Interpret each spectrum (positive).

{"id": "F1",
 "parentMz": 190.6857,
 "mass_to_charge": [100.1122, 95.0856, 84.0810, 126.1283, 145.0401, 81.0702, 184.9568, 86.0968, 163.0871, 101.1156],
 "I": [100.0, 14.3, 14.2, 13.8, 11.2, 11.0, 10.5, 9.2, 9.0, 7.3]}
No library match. No confident formula. Elutes at 7.8 min.

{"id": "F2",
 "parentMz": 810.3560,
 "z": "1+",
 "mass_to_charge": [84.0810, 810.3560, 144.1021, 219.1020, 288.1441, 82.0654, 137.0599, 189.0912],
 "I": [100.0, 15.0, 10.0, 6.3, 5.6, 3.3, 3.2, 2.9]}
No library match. No confident formula. By mass alone: 144.1021 C7H14NO2+, 84.0810 C5H10N+. Commonly read as 84.0810 (lysine or pipecolate immonium), though other structures fit. Elutes at 7.8 min.

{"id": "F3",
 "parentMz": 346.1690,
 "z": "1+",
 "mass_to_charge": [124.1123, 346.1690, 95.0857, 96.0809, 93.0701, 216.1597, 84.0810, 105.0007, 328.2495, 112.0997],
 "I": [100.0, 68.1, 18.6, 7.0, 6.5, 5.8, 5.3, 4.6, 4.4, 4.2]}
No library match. Ranked ion formulas (unconfirmed): C16H28NO5S+ (92% of fragment height). If right, neutral C16H27NO5S, [M+H]+. If C16H28NO5S+: fragments: 216.1597 C11H22NO3+, 124.1123 C8H14N+, 105.0007 C3H5O2S+, 96.0809 C6H10N+, 95.0857 C7H11+, 93.0701 C7H9+, 84.0810 C5H10N+. Elutes at 7.8 min.

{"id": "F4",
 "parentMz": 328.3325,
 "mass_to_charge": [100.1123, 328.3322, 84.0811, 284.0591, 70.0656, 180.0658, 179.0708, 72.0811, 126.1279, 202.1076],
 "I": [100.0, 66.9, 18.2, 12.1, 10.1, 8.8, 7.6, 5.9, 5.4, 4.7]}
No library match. Ranked ion formulas (unconfirmed): C19H42N3O+ (55% of fragment height). By mass alone: 126.1279 C8H16N+, 100.1123 C6H14N+, 84.0811 C5H10N+, 72.0811 C4H10N+, 70.0656 C4H8N+. Commonly read as 84.0811 (lysine or pipecolate immonium), though other structures fit. Elutes at 7.8 min.

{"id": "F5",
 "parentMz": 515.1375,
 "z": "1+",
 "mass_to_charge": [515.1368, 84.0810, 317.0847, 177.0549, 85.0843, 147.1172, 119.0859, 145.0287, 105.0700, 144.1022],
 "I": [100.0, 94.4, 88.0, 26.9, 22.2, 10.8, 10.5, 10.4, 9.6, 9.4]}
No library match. No confident formula. By mass alone: 147.1172 C11H15+, 144.1022 C7H14NO2+, 119.0859 C9H11+, 105.0700 C8H9+, 84.0810 C5H10N+. Commonly read as 84.0810 (lysine or pipecolate immonium), though other structures fit. Elutes at 7.8 min.

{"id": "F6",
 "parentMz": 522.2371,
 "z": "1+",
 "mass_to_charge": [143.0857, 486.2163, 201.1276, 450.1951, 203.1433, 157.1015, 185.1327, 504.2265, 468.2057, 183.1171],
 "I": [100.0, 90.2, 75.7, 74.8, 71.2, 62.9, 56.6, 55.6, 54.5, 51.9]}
Tentative composition C23H40NO10S+. Elutes at 7.9 min.
Fragment ions: 143.0857 C11H11+; 157.1015 C12H13+; 183.1171 C14H15+; 185.1327 C14H17+; 201.1276 C14H17O+; 203.1433 C14H19O+; 450.1951 C23H32NO6S+ loss of H8O4; 468.2057 C23H34NO7S+ loss of 3 H2O; 486.2163 C23H36NO8S+ loss of 2 H2O; 504.2265 C23H38NO9S+ loss of H2O

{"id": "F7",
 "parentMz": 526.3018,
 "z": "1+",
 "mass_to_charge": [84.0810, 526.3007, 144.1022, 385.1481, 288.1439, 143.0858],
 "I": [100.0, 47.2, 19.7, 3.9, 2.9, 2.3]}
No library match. Ranked ion formulas (unconfirmed): C27H44NO9+ (92% of fragment height). By mass alone: 144.1022 C7H14NO2+, 84.0810 C5H10N+. Commonly read as 84.0810 (lysine or pipecolate immonium), though other structures fit. Elutes at 8.0 min.

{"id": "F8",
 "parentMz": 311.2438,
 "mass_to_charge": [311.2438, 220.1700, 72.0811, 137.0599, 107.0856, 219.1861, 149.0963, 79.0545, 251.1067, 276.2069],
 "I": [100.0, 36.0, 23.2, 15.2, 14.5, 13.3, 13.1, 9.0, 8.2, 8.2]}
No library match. Ranked ion formulas (unconfirmed): C16H31N4O2+ (88% of fragment height). If C16H31N4O2+: assigned ions: 276.2069 C16H26N3O+, 220.1700 C14H22NO+, 219.1861 C14H23N2+, 149.0963 C10H13O+, 137.0599 C8H9O2+, 107.0856 C8H11+, 79.0545 C6H7+, 72.0811 C4H10N+. Precursor loses H2O + NH3 to 276.2069. Elutes at 8.0 min.

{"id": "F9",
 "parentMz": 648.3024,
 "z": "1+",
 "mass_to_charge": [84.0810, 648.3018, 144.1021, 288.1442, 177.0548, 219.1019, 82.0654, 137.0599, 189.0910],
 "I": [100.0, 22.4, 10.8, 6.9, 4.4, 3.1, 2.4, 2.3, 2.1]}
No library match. Ranked ion formulas (unconfirmed): C33H46NO12+ (93% of fragment height). If C33H46NO12+: assigned ions: 288.1442 C13H22NO6+, 177.0548 C10H9O3+. Elutes at 8.0 min.

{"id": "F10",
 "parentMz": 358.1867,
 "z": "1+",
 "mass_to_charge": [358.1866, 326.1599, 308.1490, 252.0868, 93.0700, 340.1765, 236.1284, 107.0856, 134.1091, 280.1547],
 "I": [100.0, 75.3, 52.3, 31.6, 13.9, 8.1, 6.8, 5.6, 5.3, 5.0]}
Tentative composition C17H28NO7+. A better scan would help confirm this. Elutes at 8.0 min.
Fragment ions: 93.0700 C7H9+; 107.0856 C8H11+; 236.1284 C13H18NO3+; 280.1547 C15H22NO4+ loss of C2H6O3; 308.1490 C16H22NO5+ loss of CH6O2; 326.1599 C16H24NO6+ loss of CH4O; 340.1765 C17H26NO6+ loss of H2O; 358.1866 C17H28NO7+ precursor

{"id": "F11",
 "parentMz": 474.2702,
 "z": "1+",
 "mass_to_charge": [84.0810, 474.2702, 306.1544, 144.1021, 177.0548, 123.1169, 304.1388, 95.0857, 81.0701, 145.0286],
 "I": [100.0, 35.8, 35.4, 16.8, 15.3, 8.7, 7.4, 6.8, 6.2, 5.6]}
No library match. Ranked ion formulas (unconfirmed): C23H40NO9+ (95% of fragment height). If C23H40NO9+: fragment formulas: 306.1544 C13H24NO7+, 304.1388 C13H22NO7+, 177.0548 C10H9O3+, 145.0286 C9H5O2+, 123.1169 C9H15+, 95.0857 C7H11+, 81.0701 C6H9+. Elutes at 8.1 min.

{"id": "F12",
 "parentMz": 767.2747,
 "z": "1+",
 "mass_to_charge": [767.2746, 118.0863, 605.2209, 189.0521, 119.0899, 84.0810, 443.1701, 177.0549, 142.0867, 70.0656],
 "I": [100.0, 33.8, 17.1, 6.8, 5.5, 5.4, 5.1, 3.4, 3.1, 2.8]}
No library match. No confident formula. Precursor loses C6H10O5 to 605.2209, C12H20O10 to 443.1701. By mass alone: 142.0867 C7H12NO2+, 118.0863 C5H12NO2+, 84.0810 C5H10N+, 70.0656 C4H8N+. Commonly read as 84.0810 (lysine or pipecolate immonium), though other structures fit. Elutes at 8.1 min.

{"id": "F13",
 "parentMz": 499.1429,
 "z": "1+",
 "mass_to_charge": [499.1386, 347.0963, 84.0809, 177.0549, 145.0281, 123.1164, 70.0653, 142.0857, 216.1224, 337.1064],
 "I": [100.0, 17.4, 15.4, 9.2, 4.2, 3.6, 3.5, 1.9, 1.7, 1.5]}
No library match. No confident formula. By mass alone: 123.1164 C9H15+, 84.0809 C5H10N+, 70.0653 C4H8N+. Commonly read as 84.0809 (lysine or pipecolate immonium), 70.0653 (proline immonium), though other structures fit. Elutes at 8.1 min.

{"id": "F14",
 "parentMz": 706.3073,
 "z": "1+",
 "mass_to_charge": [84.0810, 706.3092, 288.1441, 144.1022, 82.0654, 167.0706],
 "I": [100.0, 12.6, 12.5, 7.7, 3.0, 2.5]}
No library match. Ranked ion formulas (unconfirmed): C35H48NO14+ (100% of fragment height). By mass alone: 144.1022 C7H14NO2+, 84.0810 C5H10N+. Commonly read as 84.0810 (lysine or pipecolate immonium), though other structures fit. Elutes at 8.2 min.

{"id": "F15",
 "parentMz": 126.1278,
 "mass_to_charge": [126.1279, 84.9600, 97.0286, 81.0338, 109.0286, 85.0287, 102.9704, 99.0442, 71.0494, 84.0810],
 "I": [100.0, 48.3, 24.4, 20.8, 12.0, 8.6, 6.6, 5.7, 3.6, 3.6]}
Tentative composition C8H16N+. Some main peaks are unassigned, so the spectrum may be mixed. Elutes at 8.3 min.

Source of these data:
Sample origin: Solanum lycopersicum
Acquired on: Q Exactive
This injection: material: Roots; method: Scherzo column, positive ESI, Q Exactive; extract: methanol-water (1:1)
Dataset: Tomato Endophyte Positive Mode
Tags: Tomato, Endophyte
